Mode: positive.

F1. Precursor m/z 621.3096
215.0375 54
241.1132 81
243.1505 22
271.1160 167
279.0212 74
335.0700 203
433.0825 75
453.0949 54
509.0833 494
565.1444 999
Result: Ion formula C33H51O7P2+; adduct and structure open. A better scan would help confirm this. Some main peaks are unassigned, so the spectrum may be mixed. Elutes at 12.5 min.

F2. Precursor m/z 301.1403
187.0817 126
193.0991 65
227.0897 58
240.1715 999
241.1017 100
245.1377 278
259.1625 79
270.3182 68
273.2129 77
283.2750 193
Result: Best ion formula, uncertain: C16H22NaO4+. A better scan would help confirm this. Some main peaks are unassigned, so the spectrum may be mixed. Elutes at 12.6 min.

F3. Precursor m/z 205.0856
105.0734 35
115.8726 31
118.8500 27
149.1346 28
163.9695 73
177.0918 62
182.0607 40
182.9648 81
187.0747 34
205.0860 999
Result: Best ion formula, uncertain: C12H13O3+. Elutes at 12.6 min.

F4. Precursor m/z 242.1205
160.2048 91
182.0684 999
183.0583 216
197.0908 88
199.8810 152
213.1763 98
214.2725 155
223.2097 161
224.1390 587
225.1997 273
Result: Best ion formula, uncertain: C12H20NO2S+. A better scan would help confirm this. Some main peaks are unassigned, so the spectrum may be mixed. Elutes at 12.4 min.

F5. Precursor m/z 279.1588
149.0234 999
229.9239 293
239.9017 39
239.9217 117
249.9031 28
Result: [M+H]+ of C16H22O4; a weak lead is Dibutyl phthalate, CCCCOC(=O)c1ccccc1C(=O)OCCCC or something close to it. (p = 0.54). Elutes at 12.4 min.
Structure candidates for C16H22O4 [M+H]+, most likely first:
  Dibutyl phthalate, CCCCOC(=O)c1ccccc1C(=O)OCCCC 0.35
  not listed 0.65
Peak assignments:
  149.0234: C8H5O3+ (C8H18O lost)

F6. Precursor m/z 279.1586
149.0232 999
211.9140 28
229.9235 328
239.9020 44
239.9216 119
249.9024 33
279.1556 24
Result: [M+H]+ of C16H22O4; a weak lead is Dibutyl phthalate, CCCCOC(=O)c1ccccc1C(=O)OCCCC or something close to it. (p = 0.54). Elutes at 12.6 min.
Structure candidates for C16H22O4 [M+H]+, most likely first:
  Dibutyl phthalate, CCCCOC(=O)c1ccccc1C(=O)OCCCC 0.35
  not listed 0.65
Peak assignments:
  149.0232: C8H5O3+ (C8H18O lost)

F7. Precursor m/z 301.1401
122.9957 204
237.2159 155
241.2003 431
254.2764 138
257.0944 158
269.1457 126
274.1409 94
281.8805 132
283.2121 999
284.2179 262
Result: Best ion formula, uncertain: C16H22NaO4+. A better scan would help confirm this. Some main peaks are unassigned, so the spectrum may be mixed. Elutes at 12.5 min.

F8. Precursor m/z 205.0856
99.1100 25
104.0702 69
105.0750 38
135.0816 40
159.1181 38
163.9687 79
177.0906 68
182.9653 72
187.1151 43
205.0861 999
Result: Best ion formula, uncertain: C12H13O3+. A better scan would help confirm this. Elutes at 12.5 min.

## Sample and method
Organism or sample type: Homo sapiens
MS platform: LTQ Velos ETD
Study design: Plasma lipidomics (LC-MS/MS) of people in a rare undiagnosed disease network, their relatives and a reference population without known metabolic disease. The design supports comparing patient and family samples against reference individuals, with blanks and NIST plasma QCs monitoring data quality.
Run details: method: LC-MS/MS lipidomics positive mode; material: blood plasma; clinical group: undiagnosed disease network participant (proband or relative)
Data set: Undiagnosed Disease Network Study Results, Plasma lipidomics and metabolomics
